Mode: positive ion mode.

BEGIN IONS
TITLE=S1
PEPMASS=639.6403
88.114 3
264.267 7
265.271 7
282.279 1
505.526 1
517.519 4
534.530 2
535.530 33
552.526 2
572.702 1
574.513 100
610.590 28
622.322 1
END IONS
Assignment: Reads as inorganic or metal-containing ion. Confidence 0.80. Observed at 7.1 min.

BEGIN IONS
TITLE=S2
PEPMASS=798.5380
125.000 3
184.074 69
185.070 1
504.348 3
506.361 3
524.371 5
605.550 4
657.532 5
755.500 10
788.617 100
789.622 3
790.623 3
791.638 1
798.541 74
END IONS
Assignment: Ion formula probably C45H78NNaO7P+. This scan alone may not settle the call. Observed at 7.1 min.

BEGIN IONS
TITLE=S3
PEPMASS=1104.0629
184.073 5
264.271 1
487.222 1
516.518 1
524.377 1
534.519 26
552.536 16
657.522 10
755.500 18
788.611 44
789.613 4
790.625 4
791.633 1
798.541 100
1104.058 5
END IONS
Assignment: Ion formula probably C70H139N2O6+. Some main peaks are unassigned, so the spectrum may be mixed. Observed at 7.1 min.

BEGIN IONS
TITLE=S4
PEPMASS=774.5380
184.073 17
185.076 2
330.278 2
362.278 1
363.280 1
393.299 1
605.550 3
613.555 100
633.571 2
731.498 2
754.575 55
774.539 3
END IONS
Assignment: Likely the lipid PE O-38:5 (C43H78NO7P, [M+Na]+). Another ion of the same compound would help confirm this. Confidence 0.74. Observed at 7.3 min.

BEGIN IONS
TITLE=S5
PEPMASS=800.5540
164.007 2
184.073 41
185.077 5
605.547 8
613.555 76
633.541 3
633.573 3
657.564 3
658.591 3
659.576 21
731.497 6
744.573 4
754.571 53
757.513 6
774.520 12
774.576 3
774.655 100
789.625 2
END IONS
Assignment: Ion formula probably C45H80NNaO7P+. Another ion of the same compound would help confirm this. Observed at 7.3 min.

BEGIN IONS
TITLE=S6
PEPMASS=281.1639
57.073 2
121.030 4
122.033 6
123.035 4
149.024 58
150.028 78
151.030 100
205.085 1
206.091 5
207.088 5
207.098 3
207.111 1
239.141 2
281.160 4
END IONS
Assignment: Ion formula probably C16H23O4+. What was isolated is the M+2 isotope of that ion. Observed at 7.3 min.

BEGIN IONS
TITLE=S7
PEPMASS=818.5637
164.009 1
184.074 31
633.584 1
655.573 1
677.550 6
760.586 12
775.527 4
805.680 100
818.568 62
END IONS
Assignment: Ion formula probably C45H82NNaO8P+. Observed at 7.4 min.

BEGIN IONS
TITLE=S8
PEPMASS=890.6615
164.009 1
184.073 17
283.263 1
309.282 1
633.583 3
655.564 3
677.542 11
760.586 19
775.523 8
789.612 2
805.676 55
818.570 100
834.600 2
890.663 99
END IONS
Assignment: Main product ions: 818.570 C47H81NO8P+, 184.073 C5H15NO4P+. Ion formula probably C52H93NO8P+. Confidence 0.65. Observed at 7.4 min.

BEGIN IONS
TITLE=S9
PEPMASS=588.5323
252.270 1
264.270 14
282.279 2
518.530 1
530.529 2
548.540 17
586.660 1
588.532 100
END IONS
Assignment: C36H71NNaO3+; most likely C36H71NO3 as [M+Na]+. No structure assigned. Class: Sphingolipids. Confidence 0.86. Observed at 7.4 min.

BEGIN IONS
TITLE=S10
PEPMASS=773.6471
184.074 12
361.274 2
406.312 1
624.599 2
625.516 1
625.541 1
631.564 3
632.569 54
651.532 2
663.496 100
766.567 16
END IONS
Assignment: Ion formula probably C44H90N2O6P+. Another ion of the same compound would help confirm this. Observed at 7.4 min.

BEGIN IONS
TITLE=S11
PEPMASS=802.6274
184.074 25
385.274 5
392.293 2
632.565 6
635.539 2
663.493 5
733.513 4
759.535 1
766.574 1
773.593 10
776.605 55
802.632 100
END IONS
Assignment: Ion formula probably C45H89NO8P+. Observed at 7.4 min.

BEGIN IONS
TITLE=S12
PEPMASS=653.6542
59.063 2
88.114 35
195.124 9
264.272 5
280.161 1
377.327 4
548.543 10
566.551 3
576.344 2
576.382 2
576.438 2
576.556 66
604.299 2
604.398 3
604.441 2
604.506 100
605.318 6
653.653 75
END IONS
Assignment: Reads as inorganic or metal-containing ion. This scan alone may not settle the call. Confidence 0.78. Observed at 7.4 min.

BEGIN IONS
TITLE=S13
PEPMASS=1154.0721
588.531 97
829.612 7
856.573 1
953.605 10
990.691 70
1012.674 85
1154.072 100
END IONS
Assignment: Ion formula probably C72H142N2NaO6+. Another ion of the same compound would help confirm this. Some main peaks are unassigned, so the spectrum may be mixed. Observed at 7.4 min.

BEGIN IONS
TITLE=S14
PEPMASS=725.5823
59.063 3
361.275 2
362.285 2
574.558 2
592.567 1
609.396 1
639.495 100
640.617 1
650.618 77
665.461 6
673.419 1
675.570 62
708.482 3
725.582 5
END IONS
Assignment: Ion formula probably C45H77N2O5+. Another ion of the same compound would help confirm this. Observed at 7.5 min.

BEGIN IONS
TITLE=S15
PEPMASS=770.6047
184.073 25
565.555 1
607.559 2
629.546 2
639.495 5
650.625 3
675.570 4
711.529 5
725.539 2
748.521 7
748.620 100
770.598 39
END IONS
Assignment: Ion formula probably C42H86NNaO7P+. Another ion of the same compound would help confirm this. Some main peaks are unassigned, so the spectrum may be mixed. Observed at 7.5 min.

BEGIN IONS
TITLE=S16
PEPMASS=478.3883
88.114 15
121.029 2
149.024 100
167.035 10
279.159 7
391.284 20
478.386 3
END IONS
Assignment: Assigned ions: 391.284 C24H39O4+, 279.159 C16H23O4+, 167.035 C8H7O4+, 149.024 C8H5O3+. Ion formula probably C29H52NO4+. Confidence 0.83. Observed at 7.6 min.

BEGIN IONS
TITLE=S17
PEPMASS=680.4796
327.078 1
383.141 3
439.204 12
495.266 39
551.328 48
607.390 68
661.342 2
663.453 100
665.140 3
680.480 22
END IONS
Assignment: Peaks explained: 663.453 C42H64O4P+, 607.390 C38H56O4P+. Likely Tris(2,4-di-tert-butylphenyl)phosphate, CC(C)(C)c1ccc(OP(=O)(Oc2ccc(C(C)(C)C)cc2C(C)(C)C)Oc2ccc(C(C)(C)C)cc2C(C)(C)C)c(C(C)(C)C)c1 (C42H63O4P, [M+NH4]+). Class: Organic phosphoric acids and derivatives. Confidence 0.73. Observed at 7.6 min.
Ranked candidates for C42H63O4P [M+NH4]+: Tris(2,4-di-tert-butylphenyl)phosphate, CC(C)(C)c1ccc(OP(=O)(Oc2ccc(C(C)(C)C)cc2C(C)(C)C)Oc2ccc(C(C)(C)C)cc2C(C)(C)C)c(C(C)(C)C)c1 73%; tris(3,5-ditert-butylphenyl) phosphate, CC(C)(C)c1cc(OP(=O)(Oc2cc(C(C)(C)C)cc(C(C)(C)C)c2)Oc2cc(C(C)(C)C)cc(C(C)(C)C)c2)cc(C(C)(C)C)c1 4%; something else 23%

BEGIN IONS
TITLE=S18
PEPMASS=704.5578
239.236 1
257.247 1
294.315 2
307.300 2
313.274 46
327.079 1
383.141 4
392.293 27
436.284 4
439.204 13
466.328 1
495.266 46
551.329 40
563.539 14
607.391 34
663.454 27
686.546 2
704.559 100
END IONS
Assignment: Losses from the precursor: C2H8NO4P to 563.539. Composition C39H79NO7P+; not identified further. Observed at 7.6 min.

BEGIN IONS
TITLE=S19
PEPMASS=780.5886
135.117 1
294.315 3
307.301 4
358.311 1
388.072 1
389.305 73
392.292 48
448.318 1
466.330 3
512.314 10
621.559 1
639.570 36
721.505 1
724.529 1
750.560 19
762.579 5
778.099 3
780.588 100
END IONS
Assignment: Losses from the precursor: C2H8NO4P to 639.570. A weak lead: PE O-40:5, C45H82NO7P, [M+H]+. Confidence 0.52. Observed at 7.6 min.

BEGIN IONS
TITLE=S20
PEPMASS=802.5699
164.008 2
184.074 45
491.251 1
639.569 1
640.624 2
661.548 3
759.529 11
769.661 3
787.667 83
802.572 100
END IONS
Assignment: Ion formula probably C45H82NNaO7P+. Another ion of the same compound would help confirm this. Observed at 7.6 min.

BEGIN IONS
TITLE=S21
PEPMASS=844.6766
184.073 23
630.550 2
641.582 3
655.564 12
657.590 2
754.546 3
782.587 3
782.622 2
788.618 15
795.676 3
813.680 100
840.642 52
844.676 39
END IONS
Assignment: Losses from the precursor: C4H8 to 788.618. Composition C48H95NO8P+; not identified further. Observed at 7.6 min.

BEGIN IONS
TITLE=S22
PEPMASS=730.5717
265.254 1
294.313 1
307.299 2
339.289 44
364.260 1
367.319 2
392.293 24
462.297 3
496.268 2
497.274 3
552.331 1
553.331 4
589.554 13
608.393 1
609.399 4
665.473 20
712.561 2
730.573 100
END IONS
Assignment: Losses from the precursor: C2H8NO4P to 589.554. Assigned ions: 589.554 C39H73O3+, 462.297 C23H45NO6P+, 392.293 C20H43NO4P+, 339.289 C21H39O3+, 307.299 C21H39O+. A weak lead: PE O-36:2, C41H80NO7P, [M+H]+. Confidence 0.53. Observed at 7.6 min.

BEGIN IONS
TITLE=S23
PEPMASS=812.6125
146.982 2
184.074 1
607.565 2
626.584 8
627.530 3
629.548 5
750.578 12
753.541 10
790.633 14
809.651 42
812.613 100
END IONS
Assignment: Losses from the precursor: C3H9N to 753.541. Composition C44H88NNaO8P+; not identified further. Observed at 7.6 min.

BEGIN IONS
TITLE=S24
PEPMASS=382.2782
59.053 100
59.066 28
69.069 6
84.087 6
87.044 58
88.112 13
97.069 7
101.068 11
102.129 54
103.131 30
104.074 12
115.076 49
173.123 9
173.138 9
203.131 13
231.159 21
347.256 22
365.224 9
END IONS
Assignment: By mass alone: 102.129 C6H16N+, 88.112 C5H14N+, 87.044 C4H7O2+. No confident formula. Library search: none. Observed at 7.7 min.

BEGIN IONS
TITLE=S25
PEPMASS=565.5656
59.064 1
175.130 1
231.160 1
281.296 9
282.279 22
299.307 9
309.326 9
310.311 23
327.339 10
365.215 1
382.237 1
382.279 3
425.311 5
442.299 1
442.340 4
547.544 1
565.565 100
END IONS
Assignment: Main product ions: 327.339 C20H43N2O+, 310.311 C20H40NO+, 309.326 C20H41N2+, 299.307 C18H39N2O+, 282.279 C18H36NO+, 281.296 C18H37N2+. Likely N-[2-(hexadecanoylamino)ethyl]octadecanamide, CCCCCCCCCCCCCCCCCC(=O)NCCNC(=O)CCCCCCCCCCCCCCC or a close isomer (C36H72N2O2, [M+H]+). Confidence 0.72. Observed at 7.7 min.
Ranked candidates for C36H72N2O2 [M+H]+: N-[2-(hexadecanoylamino)ethyl]octadecanamide, CCCCCCCCCCCCCCCCCC(=O)NCCNC(=O)CCCCCCCCCCCCCCC 72%; something else 28%

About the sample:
Source: Mus musculus
Run details: method: QTOF positive mode; material: retinal tissue; time: 1 year old; sex: male
Dataset: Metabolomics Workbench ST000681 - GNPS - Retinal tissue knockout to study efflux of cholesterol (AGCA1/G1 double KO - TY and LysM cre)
